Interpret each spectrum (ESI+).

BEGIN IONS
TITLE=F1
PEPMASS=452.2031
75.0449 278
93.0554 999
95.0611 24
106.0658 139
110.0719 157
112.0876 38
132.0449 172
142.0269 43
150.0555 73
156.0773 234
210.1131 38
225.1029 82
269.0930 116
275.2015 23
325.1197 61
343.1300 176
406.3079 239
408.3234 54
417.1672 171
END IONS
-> Mass differences fit H2O + NH3 to 417.1672. Small ions: 156.0773 C6H10N3O2+, 110.0719 C5H8N3+, 106.0658 C7H8N+, 93.0554 C3H9O3+, 75.0449 C3H7O2+. Possible markers: 110.0719 (histidine immonium). Observed at 12.8 min.

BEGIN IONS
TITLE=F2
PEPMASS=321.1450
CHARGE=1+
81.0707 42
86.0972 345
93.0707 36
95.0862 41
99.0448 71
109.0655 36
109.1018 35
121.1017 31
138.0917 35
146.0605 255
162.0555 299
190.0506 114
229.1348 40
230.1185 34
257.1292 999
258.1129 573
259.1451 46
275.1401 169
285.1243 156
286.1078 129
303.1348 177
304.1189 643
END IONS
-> Best ion formula, uncertain: C16H21N2O5+. This spectrum alone may not be enough to confirm it. Observed at 12.8 min.
Assigned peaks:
81.0707 C6H9+
86.0972 C5H12N+
95.0862 C7H11+
99.0448 C5H7O2+
146.0605 C9H8NO+ loss of C7H13NO4
162.0555 C9H8NO2+ loss of C7H13NO3
190.0506 C10H8NO3+ loss of C6H13NO2
257.1292 C15H17N2O2+ loss of CH2O2 + H2O
258.1129 C15H16NO3+ loss of CH5NO2
259.1451 C15H19N2O2+ loss of CH2O3
275.1401 C15H19N2O3+ loss of CH2O2
285.1243 C16H17N2O3+ loss of 2 H2O
286.1078 C16H16NO4+ loss of H2O + NH3
303.1348 C16H19N2O4+ loss of H2O
304.1189 C16H18NO5+ loss of NH3
Possible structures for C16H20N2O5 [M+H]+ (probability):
NC(Cc1cn(C2CC(O)C(CO)O2)c2ccccc12)C(=O)O (in silico), p=12%
not listed, p=88%

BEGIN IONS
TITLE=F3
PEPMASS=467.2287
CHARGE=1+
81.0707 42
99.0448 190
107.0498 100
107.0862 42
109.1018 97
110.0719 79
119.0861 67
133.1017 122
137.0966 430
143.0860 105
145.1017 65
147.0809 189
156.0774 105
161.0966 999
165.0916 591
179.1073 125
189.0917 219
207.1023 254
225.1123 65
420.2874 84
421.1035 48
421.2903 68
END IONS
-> Best ion formula, uncertain: C24H35O9+. Observed at 12.8 min.
Assigned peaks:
81.0707 C6H9+
99.0448 C5H7O2+
107.0498 C7H7O+
107.0862 C8H11+
109.1018 C8H13+
119.0861 C9H11+
133.1017 C10H13+
137.0966 C9H13O+
143.0860 C11H11+
145.1017 C11H13+
147.0809 C10H11O+
161.0966 C11H13O+
165.0916 C10H13O2+
179.1073 C11H15O2+
189.0917 C12H13O2+
207.1023 C12H15O3+

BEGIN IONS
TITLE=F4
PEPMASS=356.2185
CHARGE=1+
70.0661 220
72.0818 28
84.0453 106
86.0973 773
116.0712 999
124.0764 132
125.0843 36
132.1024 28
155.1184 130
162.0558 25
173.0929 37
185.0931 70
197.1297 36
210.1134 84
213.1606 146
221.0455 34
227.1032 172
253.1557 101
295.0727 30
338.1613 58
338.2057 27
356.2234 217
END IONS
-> Best ion formula, uncertain: C17H30N3O5+. This spectrum alone may not be enough to confirm it. Observed at 12.8 min.
Assigned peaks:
70.0661 C4H8N+
84.0453 C4H6NO+
86.0973 C5H12N+
116.0712 C5H10NO2+
124.0764 C7H10NO+
155.1184 C8H15N2O+
185.0931 C8H13N2O3+ loss of C9H17NO2
210.1134 C11H16NO3+ loss of C6H14N2O2
213.1606 C11H21N2O2+ loss of C6H9NO3
227.1032 C10H15N2O4+ loss of C7H15NO
253.1557 C13H21N2O3+ loss of C4H9NO2
356.2234 C17H30N3O5+ (precursor)
Possible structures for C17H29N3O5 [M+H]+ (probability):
N(alpha)-acetyl-N(tele)-(1,4-dihydroxynonan-3-yl)-histidine, CCCCCC(O)C(CCO)n1cnc(CC(NC(C)=O)C(=O)O)c1, p=39%
not listed, p=61%

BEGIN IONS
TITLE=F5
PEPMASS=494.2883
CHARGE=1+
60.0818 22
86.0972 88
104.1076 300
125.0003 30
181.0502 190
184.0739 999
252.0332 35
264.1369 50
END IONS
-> A weak lead: PC 15:1, C23H44NO8P, [M+H]+. Observed at 12.8 min.
Assigned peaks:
86.0972 C5H12N+
104.1076 C5H14NO+
181.0502 C9H9O4+
184.0739 C5H15NO4P+
264.1369 C11H23NO4P+

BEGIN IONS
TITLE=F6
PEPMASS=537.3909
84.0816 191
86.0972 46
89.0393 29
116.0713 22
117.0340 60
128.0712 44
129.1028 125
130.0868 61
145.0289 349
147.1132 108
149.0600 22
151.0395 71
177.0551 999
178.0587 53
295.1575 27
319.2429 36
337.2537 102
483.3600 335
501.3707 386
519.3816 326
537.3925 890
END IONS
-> C30H53N2O6+; most likely C30H52N2O6 as [M+H]+. No structure assigned. Likely class: Steroids and steroid derivatives. This scan alone may not settle the call. Observed at 12.8 min.
Assigned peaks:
84.0816 C5H10N+
86.0972 C5H12N+
117.0340 C8H5O+
128.0712 C6H10NO2+
129.1028 C6H13N2O+
130.0868 C6H12NO2+
145.0289 C9H5O2+
147.1132 C6H15N2O2+
151.0395 C8H7O3+
177.0551 C10H9O3+
483.3600 C30H47N2O3+ loss of 3 H2O
501.3707 C30H49N2O4+ loss of 2 H2O
519.3816 C30H51N2O5+ loss of H2O
537.3925 C30H53N2O6+ (precursor)
Possible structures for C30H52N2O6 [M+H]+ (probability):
Lys-bMCA, CC(CCC(=O)NC(CCCCN)C(=O)O)C1CCC2C3C(O)C(O)C4CC(O)CCC4(C)C3CCC12C (in silico), p=6%
Lys-CA, CC(CCC(=O)NC(CCCCN)C(=O)O)C1CCC2C3C(O)CC4CC(O)CCC4(C)C3CC(O)C12C, p=4%
not listed, p=90%

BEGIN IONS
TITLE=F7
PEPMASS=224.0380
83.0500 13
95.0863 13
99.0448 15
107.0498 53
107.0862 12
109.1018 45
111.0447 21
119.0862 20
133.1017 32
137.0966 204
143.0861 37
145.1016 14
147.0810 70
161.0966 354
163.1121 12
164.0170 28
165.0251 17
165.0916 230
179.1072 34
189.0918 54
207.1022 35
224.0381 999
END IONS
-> Best ion formula, uncertain: C10H10NO3S+. This spectrum alone may not be enough to confirm it. Observed at 12.8 min.

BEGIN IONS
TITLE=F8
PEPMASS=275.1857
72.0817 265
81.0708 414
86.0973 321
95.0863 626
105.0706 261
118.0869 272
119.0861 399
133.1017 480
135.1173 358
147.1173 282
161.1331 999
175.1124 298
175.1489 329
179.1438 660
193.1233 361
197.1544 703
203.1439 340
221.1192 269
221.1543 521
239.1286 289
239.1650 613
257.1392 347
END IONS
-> Mass differences fit 2 H2O to 239.1650, 3 H2O to 221.1543. Small ions: 95.0863 C7H11+, 86.0973 C5H12N+, 81.0708 C6H9+, 72.0817 C4H10N+. Possible markers: 86.0973 (leucine or isoleucine immonium). Observed at 12.8 min.

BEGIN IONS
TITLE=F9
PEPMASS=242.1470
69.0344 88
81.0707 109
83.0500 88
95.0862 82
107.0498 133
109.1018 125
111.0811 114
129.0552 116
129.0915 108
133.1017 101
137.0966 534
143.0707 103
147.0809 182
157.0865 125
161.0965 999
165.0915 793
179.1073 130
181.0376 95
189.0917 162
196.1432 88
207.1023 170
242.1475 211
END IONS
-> Not annotated. Observed at 12.8 min.

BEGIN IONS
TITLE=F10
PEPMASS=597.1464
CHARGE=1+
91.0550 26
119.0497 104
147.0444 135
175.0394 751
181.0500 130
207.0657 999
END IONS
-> Best ion formula, uncertain: C26H29O16+. Likely class: Organooxygen compounds. Observed at 12.8 min.
Assigned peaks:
119.0497 C8H7O+
147.0444 C9H7O2+
175.0394 C10H7O3+
181.0500 C9H9O4+
207.0657 C11H11O4+

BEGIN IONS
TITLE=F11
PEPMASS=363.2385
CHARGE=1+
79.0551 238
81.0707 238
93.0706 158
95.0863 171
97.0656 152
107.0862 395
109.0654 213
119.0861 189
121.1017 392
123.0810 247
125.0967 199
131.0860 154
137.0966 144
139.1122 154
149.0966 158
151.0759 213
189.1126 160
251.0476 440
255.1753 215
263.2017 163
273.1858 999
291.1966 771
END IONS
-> Small ions: 131.0860 C10H11+, 125.0967 C8H13O+, 123.0810 C8H11O+, 121.1017 C9H13+, 119.0861 C9H11+, 109.0654 C7H9O+, 107.0862 C8H11+, 97.0656 C6H9O+, 95.0863 C7H11+, 93.0706 C7H9+, 81.0707 C6H9+, 79.0551 C6H7+. Observed at 12.8 min.

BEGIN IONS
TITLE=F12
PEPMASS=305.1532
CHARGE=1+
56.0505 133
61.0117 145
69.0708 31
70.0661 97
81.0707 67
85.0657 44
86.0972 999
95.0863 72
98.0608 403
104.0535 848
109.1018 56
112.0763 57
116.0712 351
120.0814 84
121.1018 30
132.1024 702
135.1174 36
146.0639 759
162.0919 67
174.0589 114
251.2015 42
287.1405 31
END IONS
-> [M+H]+ of C13H24N2O4S; a weak lead is N-acetyl-methionyl-leucine, CSCCC(NC(C)=O)C(=O)NC(CC(C)C)C(=O)O or something close to it. Likely class: Carboxylic acids and derivatives. Observed at 12.9 min.
Assigned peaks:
56.0505 C3H6N+
61.0117 C2H5S+
70.0661 C4H8N+
81.0707 C6H9+
85.0657 C5H9O+
86.0972 C5H12N+
95.0863 C7H11+
98.0608 C5H8NO+
104.0535 C4H10NS+
109.1018 C8H13+ loss of C5H12N2O4S
112.0763 C6H10NO+ loss of C7H15NO3S
116.0712 C5H10NO2+ loss of C8H15NO2S
120.0814 C8H10N+ loss of C5H15NO4S
132.1024 C6H14NO2+ loss of C7H11NO2S
146.0639 C6H12NOS+ loss of C7H13NO3
162.0919 C10H12NO+ loss of C3H13NO3S
174.0589 C7H12NO2S+ loss of C6H13NO2
Possible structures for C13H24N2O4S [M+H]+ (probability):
N-acetyl-methionyl-leucine, CSCCC(NC(C)=O)C(=O)NC(CC(C)C)C(=O)O, p=24%
N-acetyl-methionyl-isoleucine, CCC(C)C(NC(=O)C(CCSC)NC(C)=O)C(=O)O, p=10%
not listed, p=66%

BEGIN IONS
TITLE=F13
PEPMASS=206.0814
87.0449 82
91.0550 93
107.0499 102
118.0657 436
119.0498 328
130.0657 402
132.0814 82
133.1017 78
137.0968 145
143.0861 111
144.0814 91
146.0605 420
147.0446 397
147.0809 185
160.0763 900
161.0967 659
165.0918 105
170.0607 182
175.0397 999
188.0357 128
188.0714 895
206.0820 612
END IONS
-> [M+H]+ of C11H11NO3; probably Indolelactic acid, O=C(O)C(O)Cc1c[nH]c2ccccc12 or a near isomer. Observed at 12.9 min.
Assigned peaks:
87.0449 C4H7O2+ loss of C7H5NO
91.0550 C7H7+ loss of C4H5NO3
107.0499 C7H7O+ loss of C4H5NO2
118.0657 C8H8N+ loss of C3H4O3
119.0498 C8H7O+ loss of C3H5NO2
130.0657 C9H8N+ loss of C2H4O3
132.0814 C9H10N+ loss of C2H2O3
144.0814 C10H10N+ loss of CH2O3
146.0605 C9H8NO+ loss of C2H4O2
147.0446 C9H7O2+ loss of C2H5NO
147.0809 C10H11O+ loss of CHNO2
160.0763 C10H10NO+ loss of CH2O2
170.0607 C11H8NO+ loss of 2 H2O
175.0397 C10H7O3+ loss of CH5N
188.0714 C11H10NO2+ loss of H2O
206.0820 C11H12NO3+ (precursor)
Possible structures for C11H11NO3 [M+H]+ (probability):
Indolelactic acid, O=C(O)C(O)Cc1c[nH]c2ccccc12, p=28%
not listed, p=72%

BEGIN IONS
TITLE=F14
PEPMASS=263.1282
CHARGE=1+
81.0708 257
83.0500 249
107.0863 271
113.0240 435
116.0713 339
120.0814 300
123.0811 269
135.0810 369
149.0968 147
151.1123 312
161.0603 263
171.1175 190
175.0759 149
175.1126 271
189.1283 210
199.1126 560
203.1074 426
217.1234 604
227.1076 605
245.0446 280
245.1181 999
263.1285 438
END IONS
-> Mass differences fit H2O to 245.1181, 2 H2O to 227.1076, CH2O2 to 217.1234, CH2O2 + H2O to 199.1126. Small ions: 171.1175 C13H15+, 149.0968 C10H13O+, 123.0811 C8H11O+, 120.0814 C8H10N+, 116.0713 C5H10NO2+, 113.0240 C5H5O3+, 107.0863 C8H11+, 83.0500 C5H7O+, 81.0708 C6H9+. Possible markers: 120.0814 (phenylalanine immonium). Observed at 12.9 min.

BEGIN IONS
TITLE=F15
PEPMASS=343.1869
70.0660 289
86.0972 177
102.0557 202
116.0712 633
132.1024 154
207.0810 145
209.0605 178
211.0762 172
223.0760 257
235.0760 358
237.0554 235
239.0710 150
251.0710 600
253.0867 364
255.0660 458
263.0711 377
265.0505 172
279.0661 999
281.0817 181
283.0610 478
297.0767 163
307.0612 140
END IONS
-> Small ions: 116.0712 C5H10NO2+, 102.0557 C4H8NO2+, 86.0972 C5H12N+, 70.0660 C4H8N+. Possible markers: 86.0972 (leucine or isoleucine immonium), 70.0660 (proline immonium). Observed at 12.9 min.

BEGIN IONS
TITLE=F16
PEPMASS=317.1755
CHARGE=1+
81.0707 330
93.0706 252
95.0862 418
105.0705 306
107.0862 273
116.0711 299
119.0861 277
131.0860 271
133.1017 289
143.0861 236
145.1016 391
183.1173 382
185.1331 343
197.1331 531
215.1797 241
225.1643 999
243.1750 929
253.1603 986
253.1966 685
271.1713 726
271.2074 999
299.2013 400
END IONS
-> Mass differences fit CH2O2 to 271.1713, CH2O2 + H2O to 253.1603, C2H2O3 to 243.1750, C5H8O4 to 185.1331. Small ions: 145.1016 C11H13+, 143.0861 C11H11+, 133.1017 C10H13+, 131.0860 C10H11+, 119.0861 C9H11+, 116.0711 C5H10NO2+, 107.0862 C8H11+, 105.0705 C8H9+, 95.0862 C7H11+, 93.0706 C7H9+, 81.0707 C6H9+. Observed at 12.9 min.

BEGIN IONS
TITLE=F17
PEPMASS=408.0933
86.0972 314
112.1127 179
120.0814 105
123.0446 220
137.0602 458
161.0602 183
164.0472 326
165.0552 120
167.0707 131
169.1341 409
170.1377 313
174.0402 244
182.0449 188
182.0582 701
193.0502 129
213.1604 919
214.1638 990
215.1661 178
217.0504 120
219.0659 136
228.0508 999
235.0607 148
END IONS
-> Small ions: 123.0446 C7H7O2+, 120.0814 C8H10N+, 112.1127 C7H14N+, 86.0972 C5H12N+. Possible markers: 86.0972 (leucine or isoleucine immonium). Observed at 12.9 min.

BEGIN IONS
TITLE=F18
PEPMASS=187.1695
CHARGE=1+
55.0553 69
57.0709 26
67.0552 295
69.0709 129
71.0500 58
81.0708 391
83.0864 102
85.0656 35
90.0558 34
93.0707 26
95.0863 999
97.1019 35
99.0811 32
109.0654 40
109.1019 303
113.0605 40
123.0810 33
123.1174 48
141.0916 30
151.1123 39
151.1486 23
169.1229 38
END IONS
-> C11H23O2+; most likely C11H22O2 as [M+H]+. No structure assigned. Observed at 13.0 min.
Assigned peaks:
55.0553 C4H7+ loss of C7H16O2
67.0552 C5H7+ loss of C6H16O2
69.0709 C5H9+ loss of C6H14O2
71.0500 C4H7O+ loss of C7H16O
81.0708 C6H9+ loss of C5H14O2
83.0864 C6H11+ loss of C5H12O2
95.0863 C7H11+ loss of C4H12O2
109.1019 C8H13+ loss of C3H10O2
123.1174 C9H15+ loss of C2H8O2

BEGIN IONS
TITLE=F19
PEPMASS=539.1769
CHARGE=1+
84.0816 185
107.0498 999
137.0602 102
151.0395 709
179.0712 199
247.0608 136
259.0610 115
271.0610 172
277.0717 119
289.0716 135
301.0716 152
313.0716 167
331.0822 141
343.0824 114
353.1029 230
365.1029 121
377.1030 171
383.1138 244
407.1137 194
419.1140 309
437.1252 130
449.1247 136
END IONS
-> Small ions: 107.0498 C7H7O+, 84.0816 C5H10N+. Possible markers: 84.0816 (lysine or pipecolate immonium). Observed at 13.0 min.

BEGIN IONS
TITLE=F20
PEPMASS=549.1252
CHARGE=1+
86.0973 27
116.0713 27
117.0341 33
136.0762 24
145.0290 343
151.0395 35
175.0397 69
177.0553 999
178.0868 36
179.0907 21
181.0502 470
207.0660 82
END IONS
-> Best ion formula, uncertain: C25H25O14+. Observed at 13.0 min.
Assigned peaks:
145.0290 C9H5O2+
175.0397 C10H7O3+
177.0553 C10H9O3+
181.0502 C9H9O4+
207.0660 C11H11O4+

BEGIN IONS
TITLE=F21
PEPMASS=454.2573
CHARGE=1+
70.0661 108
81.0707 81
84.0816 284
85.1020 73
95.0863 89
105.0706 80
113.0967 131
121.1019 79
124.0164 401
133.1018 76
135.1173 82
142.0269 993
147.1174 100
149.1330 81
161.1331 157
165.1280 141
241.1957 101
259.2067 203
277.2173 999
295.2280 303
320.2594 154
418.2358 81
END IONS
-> Small ions: 161.1331 C12H17+, 149.1330 C11H17+, 147.1174 C11H15+, 135.1173 C10H15+, 133.1018 C10H13+, 121.1019 C9H13+, 113.0967 C7H13O+, 105.0706 C8H9+, 95.0863 C7H11+, 85.1020 C6H13+, 84.0816 C5H10N+, 81.0707 C6H9+, 70.0661 C4H8N+. Possible markers: 84.0816 (lysine or pipecolate immonium). Ranked ion formulas (unconfirmed): C20H41NO8P+, score 0.39. Observed at 13.0 min.

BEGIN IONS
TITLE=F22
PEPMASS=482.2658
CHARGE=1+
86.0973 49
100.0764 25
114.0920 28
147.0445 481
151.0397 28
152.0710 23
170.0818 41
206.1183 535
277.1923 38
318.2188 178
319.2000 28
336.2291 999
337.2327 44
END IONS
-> C27H36N3O5+; most likely C27H35N3O5 as [M+H]+. No structure assigned. Likely class: Cinnamic acids and derivatives. Observed at 13.0 min.
Assigned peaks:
86.0973 C5H12N+
147.0445 C9H7O2+
170.0818 C8H12NO3+
206.1183 C12H16NO2+
318.2188 C18H28N3O2+ loss of C9H8O3
336.2291 C18H30N3O3+ loss of C9H6O2
Possible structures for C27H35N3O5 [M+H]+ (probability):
CC(=O)NCCCCN(CCCNC(=O)CCc1ccc(O)cc1)C(=O)C=Cc1ccc(O)cc1 (in silico), p=16%
not listed, p=84%

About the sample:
Organism or sample type: Mus musculus
MS platform: Q-Exactive
Study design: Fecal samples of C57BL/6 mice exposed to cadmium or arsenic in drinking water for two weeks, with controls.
This injection: method: nanoLC Q-Exactive positive DDA; medium: drinking water; material: feces; strain: C57BL/6; time: 2 weeks exposure
Project: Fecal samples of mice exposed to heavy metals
